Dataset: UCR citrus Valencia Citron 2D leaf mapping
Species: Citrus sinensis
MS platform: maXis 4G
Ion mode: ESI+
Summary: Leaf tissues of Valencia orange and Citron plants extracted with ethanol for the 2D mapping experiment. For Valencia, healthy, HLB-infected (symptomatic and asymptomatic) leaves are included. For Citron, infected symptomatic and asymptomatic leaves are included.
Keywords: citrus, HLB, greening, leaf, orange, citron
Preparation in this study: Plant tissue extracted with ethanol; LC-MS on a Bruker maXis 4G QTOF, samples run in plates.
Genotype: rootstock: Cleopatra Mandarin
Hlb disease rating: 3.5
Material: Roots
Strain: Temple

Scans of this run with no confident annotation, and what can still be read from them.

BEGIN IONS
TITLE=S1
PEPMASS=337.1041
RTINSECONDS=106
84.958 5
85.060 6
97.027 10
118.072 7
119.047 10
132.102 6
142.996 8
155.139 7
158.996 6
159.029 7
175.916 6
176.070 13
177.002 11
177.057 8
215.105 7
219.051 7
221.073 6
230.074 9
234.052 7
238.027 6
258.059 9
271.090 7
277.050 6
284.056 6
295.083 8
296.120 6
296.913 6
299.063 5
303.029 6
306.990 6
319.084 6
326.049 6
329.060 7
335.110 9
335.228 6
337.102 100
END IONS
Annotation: Best ion formula, uncertain: C18H18NaO5+. A better scan would help confirm this.

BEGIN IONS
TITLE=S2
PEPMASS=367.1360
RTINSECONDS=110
102.055 6
123.116 3 C9H15+
126.999 6 C3H4NaO4+
140.076 3
142.083 3
149.062 4
160.098 6
161.100 5
161.131 2 C12H17+
170.993 2
175.039 3 C10H7O3+
177.049 8
178.059 3
182.963 3
187.109 3
187.131 6 C10H19O3+
188.019 2
202.930 3
205.140 2 C10H21O4+
206.079 3
207.062 12
216.021 2
225.045 3
238.116 3
246.054 3
247.201 3
263.125 26
264.125 6
305.136 9 C15H22NaO5+ (CH2O3 lost)
326.182 2
334.054 3
335.149 2
339.092 2
351.121 3
365.115 2
367.136 100 C16H24NaO8+ (precursor)
END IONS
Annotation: Best ion formula, uncertain: C16H24NaO8+. A better scan would help confirm this. Estimated probability 0.82.

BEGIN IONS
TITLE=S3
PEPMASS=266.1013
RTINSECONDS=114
84.044 21 C4H6NO+
91.054 36 C7H7+
121.084 9
124.037 8
125.012 8
130.049 100 C5H8NO3+
131.042 8
137.031 11
139.982 7
142.995 8 C5H3O5+
146.917 9
148.067 14
177.005 16
177.053 20 C10H9O3+ (C3H7NO2 lost)
178.063 7
181.057 10
191.064 8
203.022 14
207.068 15
219.017 8
220.108 12
222.011 7
223.016 8
226.114 7
235.073 15
237.031 7
244.073 9
245.093 12
248.086 17
248.127 7
248.941 9
249.105 11
254.035 10
256.060 8
261.095 9
266.102 55 C13H16NO5+ (precursor)
END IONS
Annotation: Best ion formula, uncertain: C13H16NO5+. Estimated probability 0.57.

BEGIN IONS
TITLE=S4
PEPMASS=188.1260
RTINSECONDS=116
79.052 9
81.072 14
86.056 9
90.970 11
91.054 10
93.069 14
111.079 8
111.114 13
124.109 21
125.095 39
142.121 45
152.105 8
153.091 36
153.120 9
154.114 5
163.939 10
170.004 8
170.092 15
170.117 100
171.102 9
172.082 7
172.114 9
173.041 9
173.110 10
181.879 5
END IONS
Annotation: Losses from the precursor: CH2O2 + H2O to 124.109.

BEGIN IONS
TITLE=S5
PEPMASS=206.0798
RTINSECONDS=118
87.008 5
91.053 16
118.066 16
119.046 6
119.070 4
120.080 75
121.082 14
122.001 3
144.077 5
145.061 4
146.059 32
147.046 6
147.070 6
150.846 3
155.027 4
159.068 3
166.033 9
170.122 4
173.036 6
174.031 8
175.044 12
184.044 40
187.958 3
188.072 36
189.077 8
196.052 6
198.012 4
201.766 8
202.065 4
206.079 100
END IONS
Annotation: The ion is C11H12NO3+. A better scan would help confirm this.

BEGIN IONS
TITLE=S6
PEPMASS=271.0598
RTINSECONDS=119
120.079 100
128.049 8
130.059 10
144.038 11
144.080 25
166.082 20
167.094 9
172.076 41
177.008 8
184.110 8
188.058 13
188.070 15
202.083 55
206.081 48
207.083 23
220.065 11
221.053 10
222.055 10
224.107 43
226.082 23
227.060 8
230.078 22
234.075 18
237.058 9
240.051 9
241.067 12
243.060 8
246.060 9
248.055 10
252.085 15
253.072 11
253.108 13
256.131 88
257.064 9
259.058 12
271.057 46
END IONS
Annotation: Best ion formula, uncertain: C13H12NaO5+. Another ion of the same compound would help confirm this. Some main peaks are unassigned, so the spectrum may be mixed.

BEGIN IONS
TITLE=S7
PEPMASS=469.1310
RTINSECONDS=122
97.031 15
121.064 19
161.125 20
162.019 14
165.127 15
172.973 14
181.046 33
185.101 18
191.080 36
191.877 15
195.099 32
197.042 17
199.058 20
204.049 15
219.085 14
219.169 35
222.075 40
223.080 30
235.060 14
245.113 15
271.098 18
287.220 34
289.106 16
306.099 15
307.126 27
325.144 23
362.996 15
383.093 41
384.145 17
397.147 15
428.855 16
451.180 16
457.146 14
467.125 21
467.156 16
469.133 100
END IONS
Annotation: The ion is C21H25O12+. A better scan would help confirm this.

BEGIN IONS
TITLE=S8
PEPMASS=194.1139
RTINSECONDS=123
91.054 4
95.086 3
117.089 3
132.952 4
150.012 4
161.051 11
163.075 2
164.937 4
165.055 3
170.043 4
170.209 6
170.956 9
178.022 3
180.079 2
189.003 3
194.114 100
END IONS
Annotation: Fragments with one fitting formula: 95.086 C7H11+.

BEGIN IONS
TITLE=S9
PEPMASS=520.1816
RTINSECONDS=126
83.053 5
85.020 5
119.048 9 C8H7O+
123.041 5
123.078 5
125.105 5
131.081 6
145.025 17
147.041 7
165.019 5
177.054 100 C10H9O3+
178.057 21
179.067 16 C10H11O3+
193.048 9 C10H9O4+
201.054 11 C12H9O3+
207.070 14
207.149 5
222.083 5
234.127 5 C17H16N+
275.089 6 C15H15O5+
305.066 8 C15H13O7+
307.007 7 C13H7O9+
318.096 5 C16H16NO6+
321.940 5
325.104 6 C19H17O5+
326.111 5
351.111 6
355.110 16
365.134 6 C22H21O5+
373.128 18
374.129 15
381.195 5
395.056 7 C17H15O11+
443.159 5
501.055 6
507.496 7
END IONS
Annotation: Best ion formula, uncertain: C25H30NO11+. Estimated probability 0.80.

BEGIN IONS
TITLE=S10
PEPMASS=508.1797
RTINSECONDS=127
127.038 10 C6H7O3+
130.062 9
135.899 4
159.066 4
163.067 5
165.064 4
175.039 3
177.053 15 C10H9O3+
188.069 18 C11H10NO2+
202.079 4
207.069 5
208.035 4
210.090 15 C14H12NO+
212.069 6 C13H10NO2+
242.117 100 C15H16NO2+
243.119 27
249.063 4
251.071 4
251.127 3
259.074 4
260.127 43 C15H18NO3+
261.127 11 C19H17O+
269.082 4
307.098 3
309.167 3
321.112 4
327.136 4 C23H19O2+
332.067 4
385.169 4
387.131 3
436.132 4
445.158 5
488.191 7
489.178 4
506.195 4
508.181 69 C24H30NO11+ (precursor)
END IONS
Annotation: C24H30NO11+; most likely C24H29NO11 as [M+H]+. No structure assigned. Estimated probability 0.87.

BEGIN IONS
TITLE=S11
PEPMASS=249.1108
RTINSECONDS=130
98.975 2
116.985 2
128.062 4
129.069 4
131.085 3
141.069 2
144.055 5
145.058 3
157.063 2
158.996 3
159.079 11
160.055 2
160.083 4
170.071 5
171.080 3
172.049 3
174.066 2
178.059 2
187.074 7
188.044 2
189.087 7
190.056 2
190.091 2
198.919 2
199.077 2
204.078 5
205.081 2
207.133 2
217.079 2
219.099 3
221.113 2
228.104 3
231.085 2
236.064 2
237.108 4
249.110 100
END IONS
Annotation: Best ion formula, uncertain: C14H17O4+.

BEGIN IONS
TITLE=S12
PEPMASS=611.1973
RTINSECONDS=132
83.087 5
85.028 23 C4H5O2+
89.948 6
91.049 4
129.053 24 C6H9O3+
147.065 9 C6H11O4+
153.014 12
167.108 5
175.038 9 C10H7O3+
177.055 22
178.059 5
181.034 5 C5H9O7+
192.036 7
207.064 35 C11H11O4+
219.066 7
219.101 7 C13H15O3+
246.021 5
263.054 9 C13H11O6+
279.088 10
303.085 100 C16H15O6+
304.093 23
325.082 8 C22H13O3+
345.088 6
346.095 6
431.138 12 C15H27O14+
449.141 10 C22H25O10+
450.142 7
465.137 24 C22H25O11+
476.579 4
553.179 5
593.169 5
605.090 6
608.235 14
608.273 9
608.637 5
611.199 13 C28H35O15+ (precursor)
END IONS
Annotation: Tentatively Hesperidin, COc1ccc(C2CC(=O)c3c(O)cc(OC4OC(COC5OC(C)C(O)C(O)C5O)C(O)C(O)C4O)cc3O2)cc1O or a related isomer (C28H34O15, [M+H]+). Likely class: Flavonoids. Estimated probability 0.62.
Chance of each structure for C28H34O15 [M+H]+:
Hesperidin, COc1ccc(C2CC(=O)c3c(O)cc(OC4OC(COC5OC(C)C(O)C(O)C5O)C(O)C(O)C4O)cc3O2)cc1O: 0.62
Neohesperidin, COc1ccc(C2CC(=O)c3c(O)cc(OC4OC(CO)C(O)C(O)C4OC4OC(C)C(O)C(O)C4O)cc3O2)cc1O: 0.04
Clematin, COc1cc(C2CC(=O)c3c(O)cc(OC4OC(COC5OC(C)C(O)C(O)C5O)C(O)C(O)C4O)cc3O2)ccc1O: 0.04
other: 0.30

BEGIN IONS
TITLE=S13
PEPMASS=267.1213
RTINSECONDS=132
124.023 5
131.088 7
133.005 6
145.063 7 C10H9O+
147.074 6
151.116 8
153.077 10
157.073 11
157.094 6
160.090 6
164.077 6
169.082 8
170.073 32
170.960 6
173.057 6
177.057 5
182.038 10
187.074 9 C12H11O2+ (C2H8O3 lost)
190.062 6
190.088 7
203.072 8
206.049 7
208.025 6
216.072 7
216.960 5
219.096 28
221.116 11 C13H17O3+ (CH2O2 lost)
222.082 8
226.254 7
228.105 13
231.085 14
249.110 100 C14H17O4+ (H2O lost)
250.062 13
251.114 13
254.082 9
259.081 10
END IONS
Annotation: C14H19O5+; most likely C14H18O5 as [M+H]+. No structure assigned. A better scan would help confirm this. Estimated probability 0.91.

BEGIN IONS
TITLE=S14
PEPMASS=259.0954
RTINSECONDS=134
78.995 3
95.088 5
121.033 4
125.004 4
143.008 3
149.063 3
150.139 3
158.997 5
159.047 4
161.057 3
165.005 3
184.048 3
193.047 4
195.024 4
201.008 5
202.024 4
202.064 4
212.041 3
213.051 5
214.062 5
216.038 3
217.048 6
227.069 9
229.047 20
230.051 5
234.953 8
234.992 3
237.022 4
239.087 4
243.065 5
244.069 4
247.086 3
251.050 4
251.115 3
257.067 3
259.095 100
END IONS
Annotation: Best ion formula, uncertain: C15H15O4+.

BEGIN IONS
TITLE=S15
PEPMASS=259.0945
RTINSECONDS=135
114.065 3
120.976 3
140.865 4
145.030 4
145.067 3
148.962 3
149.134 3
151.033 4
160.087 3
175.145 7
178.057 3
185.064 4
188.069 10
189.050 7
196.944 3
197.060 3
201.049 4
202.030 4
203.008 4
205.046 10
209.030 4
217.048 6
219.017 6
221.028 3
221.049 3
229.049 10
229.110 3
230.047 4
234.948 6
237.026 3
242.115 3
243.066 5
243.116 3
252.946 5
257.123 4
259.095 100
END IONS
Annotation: The ion is C15H15O4+. A better scan would help confirm this.

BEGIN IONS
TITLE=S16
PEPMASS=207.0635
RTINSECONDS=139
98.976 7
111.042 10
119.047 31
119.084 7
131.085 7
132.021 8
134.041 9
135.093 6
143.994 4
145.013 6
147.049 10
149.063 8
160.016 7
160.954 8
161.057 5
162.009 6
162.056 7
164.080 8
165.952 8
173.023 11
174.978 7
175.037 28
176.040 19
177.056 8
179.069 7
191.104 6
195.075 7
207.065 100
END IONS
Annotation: The ion is C11H11O4+. A better scan would help confirm this.
